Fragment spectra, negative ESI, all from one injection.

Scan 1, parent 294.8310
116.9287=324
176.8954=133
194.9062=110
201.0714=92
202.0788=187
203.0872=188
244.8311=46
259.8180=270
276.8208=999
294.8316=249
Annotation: Likely inorganic or metal-containing ion. A better scan would help confirm this. RT = 6.2 min CE 40.

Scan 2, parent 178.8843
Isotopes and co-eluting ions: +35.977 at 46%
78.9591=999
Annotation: Likely inorganic or metal-containing ion. RT = 6.3 min CE 40.

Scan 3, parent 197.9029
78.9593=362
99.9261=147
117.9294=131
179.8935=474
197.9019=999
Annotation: Likely inorganic or metal-containing ion. The spectrum may be mixed. RT = 6.2 min CE 40.

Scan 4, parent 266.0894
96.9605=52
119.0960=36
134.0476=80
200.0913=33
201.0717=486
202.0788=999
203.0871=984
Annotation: Ion formula probably C10H12N5O4-. Much of the strong signal is not assigned to this ion. RT = 6.3 min CE 50.

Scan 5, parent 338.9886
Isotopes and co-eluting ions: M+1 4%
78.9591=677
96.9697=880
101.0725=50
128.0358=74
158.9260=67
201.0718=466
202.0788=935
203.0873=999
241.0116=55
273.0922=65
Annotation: Ion formula probably C6H13O12P2-. Much of the strong signal is not assigned to this ion. RT = 6.3 min CE 50.

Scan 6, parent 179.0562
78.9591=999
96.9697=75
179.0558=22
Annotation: Ion formula probably C6H11O6-. Much of the strong signal is not assigned to this ion. The spectrum may be mixed. RT = 6.2 min CE 30.

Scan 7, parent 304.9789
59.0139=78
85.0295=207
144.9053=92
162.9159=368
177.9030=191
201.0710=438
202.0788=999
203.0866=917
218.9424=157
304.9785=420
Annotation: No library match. No formula scored well. RT = 6.4 min CE 40.

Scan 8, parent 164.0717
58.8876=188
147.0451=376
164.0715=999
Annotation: Likely formula C9H11NO2 ([M-H]-, ion C9H10NO2-). A better scan would help confirm this. RT = 6.3 min CE 10.
Peaks:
  164.0715 C9H10NO2- (precursor)
  147.0451 C9H7O2- (NH3 lost)

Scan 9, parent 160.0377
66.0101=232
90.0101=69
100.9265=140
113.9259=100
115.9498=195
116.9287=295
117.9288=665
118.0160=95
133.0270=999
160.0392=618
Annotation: Ion formula probably C5H2N7-. The spectrum may be mixed. RT = 6.4 min CE 40.

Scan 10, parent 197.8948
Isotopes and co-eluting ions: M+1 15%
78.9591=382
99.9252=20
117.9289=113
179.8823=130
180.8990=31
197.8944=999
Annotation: Likely inorganic or metal-containing ion. RT = 6.2 min CE 40.

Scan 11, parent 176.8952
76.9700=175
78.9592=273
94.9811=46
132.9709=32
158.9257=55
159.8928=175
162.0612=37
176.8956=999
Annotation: Likely inorganic or metal-containing ion. RT = 6.2 min CE 40.

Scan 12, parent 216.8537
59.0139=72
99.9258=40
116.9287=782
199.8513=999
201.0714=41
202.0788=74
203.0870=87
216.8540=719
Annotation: Likely inorganic or metal-containing ion. RT = 6.3 min CE 40.

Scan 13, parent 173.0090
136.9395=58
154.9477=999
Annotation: Composition C6H5O6-; not identified further. A better scan would help confirm this. Much of the strong signal is not assigned to this ion. The spectrum may be mixed. RT = 6.3 min CE 40.

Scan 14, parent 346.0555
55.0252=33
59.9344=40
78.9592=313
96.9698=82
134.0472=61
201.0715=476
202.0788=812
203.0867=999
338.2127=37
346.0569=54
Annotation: Ion formula probably C10H13N5O7P-. Much of the strong signal is not assigned to this ion. RT = 6.2 min CE 50.

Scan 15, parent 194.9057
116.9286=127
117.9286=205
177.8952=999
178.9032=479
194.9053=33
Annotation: Likely inorganic or metal-containing ion. RT = 6.4 min CE 40.

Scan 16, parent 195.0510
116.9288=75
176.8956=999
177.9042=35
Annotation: Ion formula probably C6H11O7-. The spectrum may be mixed. RT = 6.3 min CE 30.

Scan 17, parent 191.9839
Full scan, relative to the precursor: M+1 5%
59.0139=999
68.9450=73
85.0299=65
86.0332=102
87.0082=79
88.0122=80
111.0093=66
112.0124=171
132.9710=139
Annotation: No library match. No formula scored well. RT = 6.3 min CE 40.

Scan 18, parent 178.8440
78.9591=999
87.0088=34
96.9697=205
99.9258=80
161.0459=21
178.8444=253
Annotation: Likely inorganic or metal-containing ion. The spectrum may be mixed. RT = 6.2 min CE 40.

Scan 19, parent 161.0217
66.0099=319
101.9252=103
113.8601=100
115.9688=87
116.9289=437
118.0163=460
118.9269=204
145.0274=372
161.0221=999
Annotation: Ion formula probably C5HN6O-. The spectrum may be mixed. RT = 6.2 min CE 40.

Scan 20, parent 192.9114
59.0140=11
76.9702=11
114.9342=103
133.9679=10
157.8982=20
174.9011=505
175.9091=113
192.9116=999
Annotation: Likely inorganic or metal-containing ion. RT = 6.4 min CE 40.

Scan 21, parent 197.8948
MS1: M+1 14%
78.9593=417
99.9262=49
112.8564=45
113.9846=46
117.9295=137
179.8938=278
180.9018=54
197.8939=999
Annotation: Likely inorganic or metal-containing ion. RT = 6.3 min CE 40.

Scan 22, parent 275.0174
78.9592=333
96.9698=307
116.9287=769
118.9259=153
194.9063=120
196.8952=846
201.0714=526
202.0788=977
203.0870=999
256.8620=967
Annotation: Likely formula C6H13O10P ([M-H]-, ion C6H12O10P-). Much of the strong signal is not assigned to this ion. The spectrum may be mixed. RT = 6.3 min CE 30.

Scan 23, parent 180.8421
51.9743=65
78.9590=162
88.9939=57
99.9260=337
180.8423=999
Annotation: Likely inorganic or metal-containing ion. RT = 6.2 min CE 40.

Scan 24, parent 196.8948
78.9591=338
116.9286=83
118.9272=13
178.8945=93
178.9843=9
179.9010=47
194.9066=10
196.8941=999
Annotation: Likely inorganic or metal-containing ion. RT = 6.3 min CE 40.

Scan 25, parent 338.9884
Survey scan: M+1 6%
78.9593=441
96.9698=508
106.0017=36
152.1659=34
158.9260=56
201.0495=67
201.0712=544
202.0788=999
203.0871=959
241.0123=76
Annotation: Ion formula probably C6H13O12P2-. Much of the strong signal is not assigned to this ion. RT = 6.4 min CE 50.

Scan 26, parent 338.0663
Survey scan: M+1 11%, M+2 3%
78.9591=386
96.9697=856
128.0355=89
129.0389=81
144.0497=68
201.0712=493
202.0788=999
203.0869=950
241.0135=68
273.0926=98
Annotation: Tentatively NC(CCC(=O)NC(CS(=O)O)C(=O)NCC(=O)O)C(=O)O or a related isomer (C10H17N3O8S, [M-H]-). Likely class: Carboxylic acids and derivatives. A better scan would help confirm this. RT = 6.3 min CE 40.
Possible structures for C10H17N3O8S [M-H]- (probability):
  NC(CCC(=O)NC(CS(=O)O)C(=O)NCC(=O)O)C(=O)O: 64%
  something else: 36%
Peaks:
  241.0135 C5H9N2O7S- (C5H7NO lost)
  144.0497 C6H10NOS-
  129.0389 C6H9OS-
  128.0355 C5H6NO3-

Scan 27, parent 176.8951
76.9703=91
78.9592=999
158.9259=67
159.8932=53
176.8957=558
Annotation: Likely inorganic or metal-containing ion. RT = 6.3 min CE 40.

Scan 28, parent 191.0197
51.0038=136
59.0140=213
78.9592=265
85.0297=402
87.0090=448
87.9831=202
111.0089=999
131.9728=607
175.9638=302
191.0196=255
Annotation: Tentatively Citric acid, O=C(O)CC(O)(CC(=O)O)C(=O)O (C6H8O7, [M-H]-). Likely class: Carboxylic acids and derivatives. The spectrum may be mixed. RT = 6.2 min CE 30.
Possible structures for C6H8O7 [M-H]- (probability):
  Citric acid, O=C(O)CC(O)(CC(=O)O)C(=O)O: 67%
  2-(1-hydroperoxyethenyl)-2-hydroxybutanedioic acid, C=C(OO)C(O)(CC(=O)O)C(=O)O: 7%
  2-[(3R)-3,5,5-trihydroxy-2-oxooxolan-3-yl]acetic acid, O=C(O)CC1(O)CC(O)(O)OC1=O: 5%
  2-(dioxiran-3-ylmethyl)-2-hydroxybutanedioic acid, O=C(O)CC(O)(CC1OO1)C(=O)O: 4%
  something else: 17%
Peaks:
  191.0196 C6H7O7- (precursor)
  111.0089 C5H3O3- (CH4O4 lost)
  87.0090 C3H3O3-
  85.0297 C4H5O2-
  59.0140 C2H3O2-

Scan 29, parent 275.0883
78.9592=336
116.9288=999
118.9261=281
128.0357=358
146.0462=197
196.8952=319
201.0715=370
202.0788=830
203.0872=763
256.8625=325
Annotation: Ion formula probably C10H15N2O7-. The spectrum may be mixed. RT = 6.4 min CE 40.

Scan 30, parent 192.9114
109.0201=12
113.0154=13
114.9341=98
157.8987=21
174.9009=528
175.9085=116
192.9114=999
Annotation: Likely inorganic or metal-containing ion. RT = 6.3 min CE 40.

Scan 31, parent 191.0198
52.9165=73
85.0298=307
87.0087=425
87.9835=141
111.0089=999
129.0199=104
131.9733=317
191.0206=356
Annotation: Likely Citric acid, O=C(O)CC(O)(CC(=O)O)C(=O)O or a close isomer (C6H8O7, [M-H]-). Likely class: Carboxylic acids and derivatives. The spectrum may be mixed. RT = 6.4 min CE 30.
Possible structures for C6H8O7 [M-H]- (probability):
  Citric acid, O=C(O)CC(O)(CC(=O)O)C(=O)O: 43%
  something else: 57%
Peaks:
  191.0206 C6H7O7- (precursor)
  129.0199 C5H5O4- (CH2O3 lost)
  111.0089 C5H3O3- (CH4O4 lost)
  87.0087 C3H3O3-
  85.0298 C4H5O2-

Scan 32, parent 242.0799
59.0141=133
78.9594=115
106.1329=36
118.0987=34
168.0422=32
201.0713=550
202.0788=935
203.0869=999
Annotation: Ion formula probably C7H17NO6P-. This spectrum alone may not be enough to confirm it. Much of the strong signal is not assigned to this ion. RT = 6.2 min CE 50.

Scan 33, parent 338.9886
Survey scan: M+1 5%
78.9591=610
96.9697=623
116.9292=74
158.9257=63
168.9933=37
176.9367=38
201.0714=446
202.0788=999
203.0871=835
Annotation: Ion formula probably C6H13O12P2-. Much of the strong signal is not assigned to this ion. RT = 6.2 min CE 50.

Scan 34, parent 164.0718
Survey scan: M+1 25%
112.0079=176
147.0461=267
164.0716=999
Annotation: Likely formula C9H11NO2 ([M-H]-, ion C9H10NO2-). A better scan would help confirm this. RT = 6.3 min CE 10.
Possible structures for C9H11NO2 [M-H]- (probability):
  4-(2-aminocyclopropyl)benzene-1,3-diol, NC1CC1c1ccc(O)cc1O: 6%
  Phenylalanine, NC(Cc1ccccc1)C(=O)O: 4%
  something else: 90%
Peaks:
  164.0716 C9H10NO2- (precursor)
  147.0461 C9H7O2- (NH3 lost)

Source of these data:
Mass spectrometer: Thermo Orbitrap Exploris 120
This injection: run type: pooled QC; chromatography: HILIC; Atlantis Premier BEH Z-HILIC Column (2.1 × 100 mm, 1.7 μm); material: Colon
Project: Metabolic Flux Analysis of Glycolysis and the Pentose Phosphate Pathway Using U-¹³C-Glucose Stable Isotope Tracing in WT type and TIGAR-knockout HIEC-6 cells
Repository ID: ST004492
